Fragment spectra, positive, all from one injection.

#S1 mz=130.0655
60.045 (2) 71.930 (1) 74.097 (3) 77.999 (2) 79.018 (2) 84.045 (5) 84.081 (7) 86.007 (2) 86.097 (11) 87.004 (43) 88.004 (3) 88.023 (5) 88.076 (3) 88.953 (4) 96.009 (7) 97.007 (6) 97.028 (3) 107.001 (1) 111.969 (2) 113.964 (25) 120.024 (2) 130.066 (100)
Composition C9H8N+; not identified further. Possibly formed in the source. It comes off at 212 s.

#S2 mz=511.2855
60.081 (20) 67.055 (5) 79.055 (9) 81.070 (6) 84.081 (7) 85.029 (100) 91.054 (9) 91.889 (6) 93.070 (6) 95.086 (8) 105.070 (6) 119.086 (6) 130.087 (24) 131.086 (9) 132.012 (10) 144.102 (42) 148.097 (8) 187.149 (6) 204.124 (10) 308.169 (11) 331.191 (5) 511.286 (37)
Small ions: 148.097 C6H14NO3+, 144.102 C7H14NO2+, 131.086 C10H11+, 130.087 C6H12NO2+, 119.086 C9H11+, 105.070 C8H9+, 95.086 C7H11+, 93.070 C7H9+, 91.054 C7H7+, 85.029 C4H5O2+, 84.081 C5H10N+, 81.070 C6H9+, 79.055 C6H7+, 67.055 C5H7+, 60.081 C3H10N+. No confident formula. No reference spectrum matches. It comes off at 213 s.

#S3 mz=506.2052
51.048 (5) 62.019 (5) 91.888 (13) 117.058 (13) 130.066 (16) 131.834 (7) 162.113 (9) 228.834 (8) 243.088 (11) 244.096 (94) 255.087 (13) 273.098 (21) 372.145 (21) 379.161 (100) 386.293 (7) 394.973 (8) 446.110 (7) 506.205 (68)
Small ions: 162.113 C7H16NO3+, 130.066 C9H8N+. No confident formula. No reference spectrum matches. It comes off at 213 s.

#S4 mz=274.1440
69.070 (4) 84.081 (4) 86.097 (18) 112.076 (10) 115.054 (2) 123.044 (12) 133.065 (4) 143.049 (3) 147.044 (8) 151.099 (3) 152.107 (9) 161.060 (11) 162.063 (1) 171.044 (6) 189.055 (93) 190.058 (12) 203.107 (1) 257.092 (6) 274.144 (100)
[M+H]+ of C16H19NO3; best candidate, uncertain: O=C(C=CC=Cc1ccc(O)c(O)c1)N1CCCCC1. Likely class: Piperidines. It comes off at 218 s.
Structure candidates for C16H19NO3 [M+H]+, most likely first: O=C(C=CC=Cc1ccc(O)c(O)c1)N1CCCCC1 0.66; none of these 0.34
Peaks: 69.070 = C5H9+; 84.081 = C5H10N+; 86.097 = C5H12N+; 112.076 = C6H10NO+; 123.044 = C7H7O2+; 133.065 = C9H9O+; 147.044 = C9H7O2+; 152.107 = C9H14NO+; 161.060 = C10H9O2+; 171.044 = C11H7O2+; 189.055 = C11H9O3+ (C5H11N lost); 274.144 = C16H20NO3+ precursor

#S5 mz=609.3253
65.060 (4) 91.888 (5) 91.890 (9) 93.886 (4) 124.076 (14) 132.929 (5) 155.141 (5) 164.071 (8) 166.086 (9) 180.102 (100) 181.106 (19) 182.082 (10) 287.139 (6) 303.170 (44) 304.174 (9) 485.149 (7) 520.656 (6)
Small ions: 166.086 C9H12NO2+, 124.076 C7H10NO+. No confident formula. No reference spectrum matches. It comes off at 224 s.

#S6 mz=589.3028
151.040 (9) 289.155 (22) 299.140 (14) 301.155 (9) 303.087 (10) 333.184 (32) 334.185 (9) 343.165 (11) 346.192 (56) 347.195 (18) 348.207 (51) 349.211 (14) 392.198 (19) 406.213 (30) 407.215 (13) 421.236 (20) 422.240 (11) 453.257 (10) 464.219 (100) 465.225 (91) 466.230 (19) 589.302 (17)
C33H41N4O6+; most likely C33H40N4O6 as [M+H]+. No structure assigned. Likely class: Tetrapyrroles and derivatives. It comes off at 224 s.
Structure candidates for C33H40N4O6 [M+H]+, most likely first: CC=C1C(=CC2=NC(=Cc3[nH]c(CC4NC(=O)C(CC)=C4C)c(C)c3CCC(=O)O)C(CCC(=O)O)=C2C)NC(=O)C1C (in silico) 0.13; none of these 0.87
Peaks: 151.040 = C8H7O3+; 289.155 = C16H21N2O3+; 299.140 = C17H19N2O3+; 301.155 = C17H21N2O3+; 303.087 = C16H15O6+; 333.184 = C21H23N3O+•; 346.192 = C22H24N3O+; 348.207 = C22H26N3O+; 392.198 = C23H26N3O3+; 406.213 = C24H28N3O3+; 421.236 = C25H31N3O3+•; 464.219 = C26H30N3O5+; 589.302 = C33H41N4O6+ precursor

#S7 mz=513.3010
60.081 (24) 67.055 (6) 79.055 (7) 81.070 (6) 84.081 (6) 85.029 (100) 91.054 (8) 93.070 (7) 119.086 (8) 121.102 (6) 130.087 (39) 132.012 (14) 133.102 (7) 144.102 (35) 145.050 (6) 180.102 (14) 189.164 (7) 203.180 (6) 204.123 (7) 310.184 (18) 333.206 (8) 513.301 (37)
Small ions: 145.050 C6H9O4+, 144.102 C7H14NO2+, 133.102 C10H13+, 130.087 C6H12NO2+, 121.102 C9H13+, 119.086 C9H11+, 93.070 C7H9+, 91.054 C7H7+, 85.029 C4H5O2+, 84.081 C5H10N+, 81.070 C6H9+, 79.055 C6H7+, 67.055 C5H7+, 60.081 C3H10N+. No confident formula. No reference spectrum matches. It comes off at 225 s.

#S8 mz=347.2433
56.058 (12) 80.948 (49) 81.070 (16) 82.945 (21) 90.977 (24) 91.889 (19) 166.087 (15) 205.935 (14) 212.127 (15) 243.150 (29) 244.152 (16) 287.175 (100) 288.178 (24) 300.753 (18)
Composition C18H35O6+; not identified further. This scan alone may not settle the call. Much of the strong signal is not assigned to this ion. It comes off at 227 s.

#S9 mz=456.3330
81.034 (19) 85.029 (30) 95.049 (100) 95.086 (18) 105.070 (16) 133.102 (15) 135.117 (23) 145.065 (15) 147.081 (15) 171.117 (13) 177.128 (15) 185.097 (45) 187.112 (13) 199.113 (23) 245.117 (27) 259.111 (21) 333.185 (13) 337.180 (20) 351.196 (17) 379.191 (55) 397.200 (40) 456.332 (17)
Tentative composition C25H46NO6+. Likely class: Fatty Acyls. This scan alone may not settle the call. It comes off at 228 s.
Peaks: 81.034 = C5H5O+; 85.029 = C4H5O2+; 95.049 = C6H7O+; 95.086 = C7H11+; 105.070 = C8H9+; 133.102 = C10H13+; 135.117 = C10H15+; 145.065 = C10H9O+; 147.081 = C10H11O+; 171.117 = C13H15+; 177.128 = C12H17O+; 185.097 = C13H13O+; 187.112 = C13H15O+; 199.113 = C14H15O+; 245.117 = C15H17O3+; 456.332 = C25H46NO6+ precursor

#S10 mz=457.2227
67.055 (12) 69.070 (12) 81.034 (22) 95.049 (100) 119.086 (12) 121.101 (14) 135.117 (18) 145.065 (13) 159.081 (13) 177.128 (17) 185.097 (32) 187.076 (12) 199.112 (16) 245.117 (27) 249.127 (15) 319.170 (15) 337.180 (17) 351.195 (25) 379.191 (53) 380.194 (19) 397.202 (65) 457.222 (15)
C26H33O7+; most likely C26H32O7 as [M+H]+. No structure assigned. It comes off at 229 s.
Peaks: 67.055 = C5H7+; 69.070 = C5H9+; 81.034 = C5H5O+; 95.049 = C6H7O+; 119.086 = C9H11+; 121.101 = C9H13+; 135.117 = C10H15+; 145.065 = C10H9O+; 159.081 = C11H11O+; 177.128 = C12H17O+; 185.097 = C13H13O+; 187.076 = C12H11O2+; 199.112 = C14H15O+; 245.117 = C15H17O3+; 249.127 = C18H17O+; 319.170 = C22H23O2+; 337.180 = C22H25O3+; 351.195 = C23H27O3+; 379.191 = C24H27O4+ (C2H6O3 lost); 397.202 = C24H29O5+ (C2H4O2 lost); 457.222 = C26H33O7+ precursor

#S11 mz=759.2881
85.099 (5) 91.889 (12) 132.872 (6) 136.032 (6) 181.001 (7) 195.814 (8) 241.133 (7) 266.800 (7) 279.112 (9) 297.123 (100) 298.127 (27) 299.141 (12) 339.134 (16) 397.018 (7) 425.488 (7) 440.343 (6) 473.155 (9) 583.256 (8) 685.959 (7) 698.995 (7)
C39H43N4O12+; most likely C39H42N4O12 as [M+H]+. No structure assigned. Likely class: Tetrapyrroles and derivatives. It comes off at 233 s.
Peaks: 241.133 = C15H17N2O+; 279.112 = C17H15N2O2+; 297.123 = C17H17N2O3+; 339.134 = C19H19N2O4+; 473.155 = C23H25N2O9+; 583.256 = C33H35N4O6+

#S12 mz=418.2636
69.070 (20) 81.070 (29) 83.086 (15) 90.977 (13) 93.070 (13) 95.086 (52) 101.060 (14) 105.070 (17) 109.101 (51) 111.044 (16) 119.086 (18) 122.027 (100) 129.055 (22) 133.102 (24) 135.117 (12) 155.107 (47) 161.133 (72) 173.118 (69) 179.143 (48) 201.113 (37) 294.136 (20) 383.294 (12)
C21H40NO5S+; most likely C21H39NO5S as [M+H]+. No structure assigned. Likely class: Fatty Acyls. It comes off at 233 s.
Peaks: 69.070 = C5H9+; 81.070 = C6H9+; 83.086 = C6H11+; 93.070 = C7H9+; 95.086 = C7H11+; 101.060 = C5H9O2+; 105.070 = C8H9+; 109.101 = C8H13+; 111.044 = C6H7O2+; 119.086 = C9H11+; 122.027 = C3H8NO2S+; 129.055 = C6H9O3+; 133.102 = C10H13+; 135.117 = C10H15+; 155.107 = C9H15O2+; 161.133 = C12H17+; 173.118 = C9H17O3+; 179.143 = C12H19O+; 201.113 = C10H17O4+

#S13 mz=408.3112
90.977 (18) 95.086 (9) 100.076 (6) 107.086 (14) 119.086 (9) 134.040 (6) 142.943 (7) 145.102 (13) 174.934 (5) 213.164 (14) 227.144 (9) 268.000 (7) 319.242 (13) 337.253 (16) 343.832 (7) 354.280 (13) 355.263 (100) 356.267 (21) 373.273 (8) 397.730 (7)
Tentatively 7alpha-hydroxy-3-oxo-5beta-cholan-24-oate, CC(CCC(=O)O)C1CCC2C3C(O)CC4CC(=O)CCC4(C)C3CCC12C or a related isomer (C24H38O4, [M+NH4]+). Likely class: Steroids and steroid derivatives. It comes off at 235 s.
Structure candidates for C24H38O4 [M+NH4]+, most likely first: Apocholic acid, CC(CCC(=O)O)C1CCC2=C3CCC4CC(O)CCC4(C)C3CC(O)C21C 0.30; 7alpha-hydroxy-3-oxo-5beta-cholan-24-oate, CC(CCC(=O)O)C1CCC2C3C(O)CC4CC(=O)CCC4(C)C3CCC12C 0.12; none of these 0.58
Peaks: 95.086 = C7H11+; 107.086 = C8H11+; 119.086 = C9H11+; 145.102 = C11H13+; 213.164 = C16H21+; 319.242 = C24H31+ (H11NO4 lost); 337.253 = C24H33O+ (H9NO3 lost); 354.280 = C24H36NO+ (3 H2O lost); 355.263 = C24H35O2+ (2 H2O + NH3 lost)

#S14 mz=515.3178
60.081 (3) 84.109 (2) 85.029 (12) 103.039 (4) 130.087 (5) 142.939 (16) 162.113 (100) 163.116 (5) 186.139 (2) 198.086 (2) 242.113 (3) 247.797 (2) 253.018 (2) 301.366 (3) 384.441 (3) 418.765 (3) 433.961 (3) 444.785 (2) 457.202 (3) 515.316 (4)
Small ions: 162.113 C7H16NO3+, 130.087 C6H12NO2+, 85.029 C4H5O2+. No confident formula. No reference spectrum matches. It comes off at 236 s.

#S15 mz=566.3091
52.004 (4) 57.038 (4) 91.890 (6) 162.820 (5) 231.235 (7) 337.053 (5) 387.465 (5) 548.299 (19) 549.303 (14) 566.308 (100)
Composition C31H45NNaO7+; not identified further. This ion alone may not settle the call. It comes off at 239 s.

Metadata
Organism: Homo sapiens
Instrument: Q Exactive
Preparation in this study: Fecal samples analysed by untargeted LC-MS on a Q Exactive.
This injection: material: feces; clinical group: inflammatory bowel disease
Title: IBD Stool Samples Metabolomics
